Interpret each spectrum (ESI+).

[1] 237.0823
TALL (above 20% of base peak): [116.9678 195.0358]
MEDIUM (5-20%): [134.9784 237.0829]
Reads as calcium adduct ion (CaC8H21O3S+). (p = 0.93). Retention 787 s.

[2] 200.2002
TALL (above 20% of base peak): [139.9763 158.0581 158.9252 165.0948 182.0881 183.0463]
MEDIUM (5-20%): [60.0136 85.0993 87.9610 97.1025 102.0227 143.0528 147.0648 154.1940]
Ion formula probably C12H26NO+. Some main peaks are unassigned, so the spectrum may be mixed. Retention 789 s.

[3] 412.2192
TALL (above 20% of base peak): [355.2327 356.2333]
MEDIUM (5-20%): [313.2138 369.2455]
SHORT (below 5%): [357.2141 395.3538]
Ion formula probably C21H31N3NaO4+. This ion alone may not settle the call. (p = 0.86). Retention 792 s.
Fragment ions: 313.2138: C19H30NaO2+ loss of C2HN3O2

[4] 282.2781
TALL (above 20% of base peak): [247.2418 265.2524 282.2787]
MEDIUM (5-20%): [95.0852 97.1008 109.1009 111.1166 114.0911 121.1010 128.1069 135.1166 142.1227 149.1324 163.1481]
A weak lead: FA 18:1 amide, C18H35NO, [M+H]+. (p = 0.61). Retention 798 s.
Fragment ions: 282.2787: precursor; 265.2524: C18H33O+ loss of NH3; 247.2418: C18H31+ loss of H2O + NH3; 149.1324: C11H17+; 142.1227: C8H16NO+; 135.1166: C10H15+; 128.1069: C7H14NO+; 121.1010: C9H13+; 114.0911: C6H12NO+; 111.1166: C8H15+; 109.1009: C8H13+; 97.1008: C7H13+; 95.0852: C7H11+

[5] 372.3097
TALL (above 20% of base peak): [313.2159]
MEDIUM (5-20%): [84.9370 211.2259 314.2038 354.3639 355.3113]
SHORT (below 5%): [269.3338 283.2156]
Ion formula probably C21H42NO4+. This scan alone may not settle the call. Some main peaks are unassigned, so the spectrum may be mixed. Retention 800 s.

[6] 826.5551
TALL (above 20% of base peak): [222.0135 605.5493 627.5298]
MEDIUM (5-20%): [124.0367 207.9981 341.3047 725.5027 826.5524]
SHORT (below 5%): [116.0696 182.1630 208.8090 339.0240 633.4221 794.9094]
Ion formula probably C43H82NNaO10P+. (p = 0.66). Retention 802 s.
Fragment ions: 826.5524: precursor; 627.5298: C39H72NaO4+; 341.3047: C21H41O3+; 222.0135: C4H10NNaO6P+; 207.9981: C3H8NNaO6P+; 124.0367: C4H7NNaO2+
Possible structures for C43H82NO10P [M+Na]+ (probability): CCCCCCCCC=CCCCCCCCC(=O)OC(COC(=O)CCCCCCCCCCCCCCCCC)COP(=O)(O)OCCNCC(=O)O (0.07); PT(18:0/18:1(9Z)), CCCCCCCCC=CCCCCCCCC(=O)OC(COC(=O)CCCCCCCCCCCCCCCCC)COP(=O)(O)OC(C)C(N)C(=O)O (0.06); other (0.87)

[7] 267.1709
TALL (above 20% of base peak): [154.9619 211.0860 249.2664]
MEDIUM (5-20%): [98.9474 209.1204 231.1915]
Ion formula probably C12H28O4P+. This scan alone may not settle the call. Some main peaks are unassigned, so the spectrum may be mixed. Retention 816 s.

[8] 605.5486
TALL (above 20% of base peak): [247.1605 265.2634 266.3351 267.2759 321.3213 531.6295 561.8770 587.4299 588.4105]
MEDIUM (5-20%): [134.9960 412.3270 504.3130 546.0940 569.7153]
The ion is C39H73O4+. This scan alone may not settle the call. Retention 817 s.

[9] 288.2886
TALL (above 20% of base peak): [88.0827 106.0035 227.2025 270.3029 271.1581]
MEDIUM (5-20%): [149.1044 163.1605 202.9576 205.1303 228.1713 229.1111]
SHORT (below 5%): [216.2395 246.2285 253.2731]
Ion formula probably C17H38NO2+. Some main peaks are unassigned, so the spectrum may be mixed. Retention 818 s.

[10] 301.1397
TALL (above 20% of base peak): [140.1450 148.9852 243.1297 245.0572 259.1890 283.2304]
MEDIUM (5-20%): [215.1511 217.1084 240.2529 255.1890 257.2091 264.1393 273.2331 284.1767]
Ion formula probably C16H22NaO4+. Some main peaks are unassigned, so the spectrum may be mixed. Retention 821 s.

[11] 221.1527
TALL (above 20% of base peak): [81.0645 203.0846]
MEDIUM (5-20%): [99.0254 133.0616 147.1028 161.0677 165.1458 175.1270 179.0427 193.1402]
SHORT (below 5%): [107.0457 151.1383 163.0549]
The ion is C14H21O2+. This scan alone may not settle the call. Some main peaks are unassigned, so the spectrum may be mixed. Retention 823 s.

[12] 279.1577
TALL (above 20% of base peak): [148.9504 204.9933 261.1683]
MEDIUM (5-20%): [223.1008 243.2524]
The ion is C16H23O4+. This scan alone may not settle the call. Some main peaks are unassigned, so the spectrum may be mixed. Retention 824 s.

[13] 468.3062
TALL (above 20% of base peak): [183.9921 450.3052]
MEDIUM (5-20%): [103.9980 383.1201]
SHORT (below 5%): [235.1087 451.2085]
Ion formula probably C22H47NO7P+. This scan alone may not settle the call. Some main peaks are unassigned, so the spectrum may be mixed. Retention 827 s.

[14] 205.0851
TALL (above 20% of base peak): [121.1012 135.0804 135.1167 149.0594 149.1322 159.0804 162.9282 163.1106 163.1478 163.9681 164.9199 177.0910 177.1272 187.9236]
The ion is C12H13O3+. This scan alone may not settle the call. Retention 827 s.

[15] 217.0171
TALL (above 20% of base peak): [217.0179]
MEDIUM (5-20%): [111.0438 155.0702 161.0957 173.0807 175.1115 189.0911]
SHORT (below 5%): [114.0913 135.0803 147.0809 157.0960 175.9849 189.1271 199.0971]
Fragments with one fitting formula: 111.0438 C6H7O2+. Formula: undetermined. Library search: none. Retention 828 s.

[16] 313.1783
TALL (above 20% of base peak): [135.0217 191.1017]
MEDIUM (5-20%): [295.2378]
The ion is C20H25O3+. This scan alone may not settle the call. Some main peaks are unassigned, so the spectrum may be mixed. Retention 834 s.

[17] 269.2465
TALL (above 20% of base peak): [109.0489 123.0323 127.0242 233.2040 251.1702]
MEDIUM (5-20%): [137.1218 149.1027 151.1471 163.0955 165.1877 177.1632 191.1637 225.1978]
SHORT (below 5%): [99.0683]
The ion is C17H33O2+. This scan alone may not settle the call. Some main peaks are unassigned, so the spectrum may be mixed. Retention 836 s.

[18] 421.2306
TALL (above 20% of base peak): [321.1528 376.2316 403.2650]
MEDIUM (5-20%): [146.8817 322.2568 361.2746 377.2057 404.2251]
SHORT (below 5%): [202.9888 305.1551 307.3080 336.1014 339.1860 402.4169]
The ion is C18H39NaO7P+. This scan alone may not settle the call. Retention 845 s.

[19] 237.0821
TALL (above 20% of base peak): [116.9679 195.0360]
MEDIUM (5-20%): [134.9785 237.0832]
Reads as calcium adduct ion (CaC8H21O3S+). (p = 0.93). Retention 850 s.

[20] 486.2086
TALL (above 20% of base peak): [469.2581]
Ion formula probably C26H32NO8+. This scan alone may not settle the call. Some main peaks are unassigned, so the spectrum may be mixed. Retention 854 s.

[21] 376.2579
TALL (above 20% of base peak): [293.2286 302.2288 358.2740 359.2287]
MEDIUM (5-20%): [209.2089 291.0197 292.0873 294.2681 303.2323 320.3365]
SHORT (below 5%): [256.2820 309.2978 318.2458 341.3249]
The ion is C21H34N3O3+. This scan alone may not settle the call. Retention 860 s.

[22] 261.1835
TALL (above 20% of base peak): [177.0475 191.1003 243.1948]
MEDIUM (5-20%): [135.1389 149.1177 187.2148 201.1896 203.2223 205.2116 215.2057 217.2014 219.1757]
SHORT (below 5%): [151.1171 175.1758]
The ion is C17H25O2+. This scan alone may not settle the call. Some main peaks are unassigned, so the spectrum may be mixed. Retention 864 s.

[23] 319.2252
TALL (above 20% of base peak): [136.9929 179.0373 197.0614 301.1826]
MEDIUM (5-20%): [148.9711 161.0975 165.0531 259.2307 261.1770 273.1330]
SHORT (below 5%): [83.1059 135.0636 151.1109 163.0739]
Ion formula probably C20H31O3+. Some main peaks are unassigned, so the spectrum may be mixed. Retention 870 s.

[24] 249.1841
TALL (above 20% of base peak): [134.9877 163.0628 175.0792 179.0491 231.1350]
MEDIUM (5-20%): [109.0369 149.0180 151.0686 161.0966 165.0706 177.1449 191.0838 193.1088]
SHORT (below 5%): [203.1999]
The ion is C16H25O2+. This scan alone may not settle the call. Some main peaks are unassigned, so the spectrum may be mixed. Retention 876 s.

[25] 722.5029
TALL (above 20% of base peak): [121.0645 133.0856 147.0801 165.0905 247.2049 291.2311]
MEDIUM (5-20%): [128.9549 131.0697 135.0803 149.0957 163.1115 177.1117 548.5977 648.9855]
Tentatively CCCCCCCCCc1ccc(OCCOCCOCCOCCOCCOCCOCCOCCOCCOCCOCCO)cc1 or a related isomer (C37H68O12, [M+NH4]+). Class: Phenol ethers. (p = 0.52). Retention 880 s.
Fragment ions: 291.2311: C19H31O2+; 247.2049: C17H27O+; 177.1117: C8H17O4+; 165.0905: C10H13O2+; 163.1115: C11H15O+; 149.0957: C10H13O+; 147.0801: C10H11O+; 135.0803: C9H11O+; 133.0856: C6H13O3+; 131.0697: C6H11O3+; 121.0645: C8H9O+
Possible structures for C37H68O12 [M+NH4]+ (probability): CCCCCCCCCc1ccc(OCCOCCOCCOCCOCCOCCOCCOCCOCCOCCOCCO)cc1 (0.39); CCCCCCC(C)(C)c1ccc(OCCOCCOCCOCCOCCOCCOCCOCCOCCOCCOCCO)cc1 (0.05); CCC(C)CCC(CC)c1ccc(OCCOCCOCCOCCOCCOCCOCCOCCOCCOCCOCCO)cc1 (0.05); CCCCCC(C)(CC)c1ccc(OCCOCCOCCOCCOCCOCCOCCOCCOCCOCCOCCO)cc1 (0.04); other (0.47)

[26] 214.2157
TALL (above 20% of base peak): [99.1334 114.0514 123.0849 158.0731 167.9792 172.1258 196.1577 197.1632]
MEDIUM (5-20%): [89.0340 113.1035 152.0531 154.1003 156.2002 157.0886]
Ion formula probably C13H28NO+. This scan alone may not settle the call. Some main peaks are unassigned, so the spectrum may be mixed. Retention 886 s.

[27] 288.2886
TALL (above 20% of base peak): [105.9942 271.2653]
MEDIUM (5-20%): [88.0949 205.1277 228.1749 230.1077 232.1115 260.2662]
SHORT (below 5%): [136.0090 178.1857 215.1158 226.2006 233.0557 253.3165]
Ion formula probably C17H38NO2+. Some main peaks are unassigned, so the spectrum may be mixed. Retention 888 s.

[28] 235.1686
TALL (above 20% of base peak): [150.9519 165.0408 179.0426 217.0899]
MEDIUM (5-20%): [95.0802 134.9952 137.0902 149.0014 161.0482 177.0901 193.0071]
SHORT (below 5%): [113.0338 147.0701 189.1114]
The ion is C15H23O2+. This scan alone may not settle the call. Some main peaks are unassigned, so the spectrum may be mixed. Retention 890 s.

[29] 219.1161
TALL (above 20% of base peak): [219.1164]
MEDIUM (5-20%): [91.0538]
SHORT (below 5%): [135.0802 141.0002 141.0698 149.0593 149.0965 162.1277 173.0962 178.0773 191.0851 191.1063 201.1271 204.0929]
Ion formula probably C17H15+. (p = 0.51). Retention 894 s.
Fragment ions: 219.1164: precursor; 204.0929: C16H12+•; 191.0851: C15H11+ loss of C2H4; 178.0773: C14H10+•; 141.0698: C11H9+ loss of C6H6; 91.0538: C7H7+
Possible structures for C17H16O [M+H-H2O]+ (probability): OCC12CCC(c3ccccc31)c1ccccc12 (0.16); 2-benzhydrylidenecyclobutan-1-ol, OC1CCC1=C(c1ccccc1)c1ccccc1 (0.04); OCC1CC2c3ccccc3C1c1ccccc12 (0.03); other (0.77)

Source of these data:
Organism or sample type: Homo sapiens
Mass spectrometer: LTQ Orbitrap Velos
Time: 0 hours
Treatment: MERS-CoV expressing RFP infection
Material: Calu-3 2B4 cells
Method: lipidomics, positive mode
Title: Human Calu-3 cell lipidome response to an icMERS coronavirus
